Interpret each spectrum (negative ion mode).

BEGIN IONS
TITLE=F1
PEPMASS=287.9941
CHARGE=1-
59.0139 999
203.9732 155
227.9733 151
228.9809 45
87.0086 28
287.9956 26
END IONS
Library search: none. Candidate ion formulas, none certain: C8H8N3O5P2-, score 0.79; C6H11NO8PS-, score 0.11. If right, neutral C8H9N3O5P2, [M-H]-. Under C8H8N3O5P2-: assigned ions: 227.9733 C6H4N3O3P2-, 203.9732 C4H4N3O3P2-, 59.0139 C2H3O2-. Losses from the precursor: C2H4O2 to 227.9733. Elutes at 4.8 min. CE 30.

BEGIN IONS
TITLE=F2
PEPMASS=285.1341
59.0139 999 C2H3O2-
285.1338 792 C14H21O6- precursor
78.9596 400
127.8465 376
END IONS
Best ion formula, uncertain: C14H21O6-. The spectrum may be mixed. Elutes at 4.9 min. CE 30.

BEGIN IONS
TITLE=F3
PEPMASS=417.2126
59.0138 999 C2H3O2-
162.8951 95
61.9886 58
384.0651 58
END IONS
Best ion formula, uncertain: C20H33O9-. The spectrum may be mixed. Elutes at 4.9 min. CE 30.

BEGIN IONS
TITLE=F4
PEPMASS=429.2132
59.0138 999 C2H3O2-
397.1222 442
398.1248 300
87.0090 98 C3H3O3-
208.2163 52
161.8808 51
END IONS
Composition C21H33O9-; not identified further. This scan alone may not settle the call. The spectrum may be mixed. Elutes at 4.9 min. CE 30.

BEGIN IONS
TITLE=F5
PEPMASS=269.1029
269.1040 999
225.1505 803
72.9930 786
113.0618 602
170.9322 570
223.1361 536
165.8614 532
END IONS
Best ion formula, uncertain: C13H17O6-. This scan alone may not settle the call. The spectrum may be mixed. Elutes at 4.9 min. CE 30.

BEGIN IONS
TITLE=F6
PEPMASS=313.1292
59.0137 999 C2H3O2-
91.0222 523
313.1286 297 C15H21O7- precursor
87.0086 244 C3H3O3-
230.7787 201
67.9074 169
284.8202 164
END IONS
Best ion formula, uncertain: C15H21O7-. This scan alone may not settle the call. The spectrum may be mixed. Elutes at 4.9 min. CE 30.

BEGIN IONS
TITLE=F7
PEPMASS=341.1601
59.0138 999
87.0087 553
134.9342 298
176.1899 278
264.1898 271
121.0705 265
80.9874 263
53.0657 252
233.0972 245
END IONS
Best ion formula, uncertain: C17H25O7-. The spectrum may be mixed. Elutes at 4.8 min. CE 30.

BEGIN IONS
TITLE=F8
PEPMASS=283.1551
83.0500 999 C5H7O-
283.1574 689 C15H23O5- precursor
99.0448 662 C5H7O2-
239.1985 451
87.0087 444 C3H3O3-
93.0970 434
239.1670 430
END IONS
Best ion formula, uncertain: C15H23O5-. This scan alone may not settle the call. The spectrum may be mixed. Elutes at 4.9 min. CE 30.

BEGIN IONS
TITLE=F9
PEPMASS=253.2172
253.2165 999 C16H29O2- precursor
209.1549 615 C13H21O2-
59.9212 108
113.0472 98
END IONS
Likely formula C16H30O2 ([M-H]-, ion C16H29O2-). The spectrum may be mixed. Elutes at 4.9 min. CE 30.

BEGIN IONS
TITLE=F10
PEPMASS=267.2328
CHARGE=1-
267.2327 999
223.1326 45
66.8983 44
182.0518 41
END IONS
Composition C17H31O2-; not identified further. This scan alone may not settle the call. Elutes at 4.8 min. CE 30.

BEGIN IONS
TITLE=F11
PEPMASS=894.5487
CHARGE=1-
279.2322 999 C18H31O2-
315.1989 320 C23H25N-•
224.0693 247 C7H15NO5P-
230.2204 199
496.8767 178
277.2188 175
119.8872 168
434.7817 164
404.8804 160
163.0140 155
END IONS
Likely formula C47H80NO10P ([M+HCOO]-, ion C48H81NO12P-). Class: Glycerophospholipids. This scan alone may not settle the call. Elutes at 4.9 min. CE 30.

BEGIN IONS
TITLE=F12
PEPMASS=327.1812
59.0139 999 C2H3O2-
89.8958 472
97.0661 453 C6H9O-
87.0091 436 C3H3O3-
156.9377 398
155.1125 388
END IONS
Best ion formula, uncertain: C17H27O6-. The spectrum may be mixed. Elutes at 4.8 min. CE 30.

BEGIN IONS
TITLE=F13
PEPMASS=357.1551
59.0139 999 C2H3O2-
143.0718 599 C7H11O3-
87.0093 592 C3H3O3-
57.0347 319 C3H5O-
189.0252 252
END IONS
Best ion formula, uncertain: C17H25O8-. The spectrum may be mixed. Elutes at 4.8 min. CE 30.

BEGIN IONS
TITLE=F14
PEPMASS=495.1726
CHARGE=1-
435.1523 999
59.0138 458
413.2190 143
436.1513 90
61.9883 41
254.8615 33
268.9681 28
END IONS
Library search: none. No confident formula. Losses from the precursor: C2H4O2 to 435.1523. Elutes at 4.9 min. CE 30.

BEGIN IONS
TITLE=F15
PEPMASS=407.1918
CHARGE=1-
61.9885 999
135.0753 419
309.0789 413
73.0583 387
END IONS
Best ion formula, uncertain: C18H31O10-. This scan alone may not settle the call. Much of the strong signal is not assigned to this ion. Elutes at 4.8 min. CE 30.

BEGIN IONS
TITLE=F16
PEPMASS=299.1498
59.0139 999 C2H3O2-
299.1493 903 C15H23O6- precursor
87.0088 879 C3H3O3-
217.0029 658
57.0347 345 C3H5O-
102.0107 317
113.0599 310 C6H9O2-
END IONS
Best ion formula, uncertain: C15H23O6-. This scan alone may not settle the call. The spectrum may be mixed. Elutes at 4.8 min. CE 30.

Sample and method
Mass spectrometer: Thermo Orbitrap ID-X Tribrid
Preparation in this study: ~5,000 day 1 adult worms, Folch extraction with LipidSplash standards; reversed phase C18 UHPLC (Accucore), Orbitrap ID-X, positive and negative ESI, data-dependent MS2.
Run type: pooled QC
Method: negative mode lipidomics, C18
Sample: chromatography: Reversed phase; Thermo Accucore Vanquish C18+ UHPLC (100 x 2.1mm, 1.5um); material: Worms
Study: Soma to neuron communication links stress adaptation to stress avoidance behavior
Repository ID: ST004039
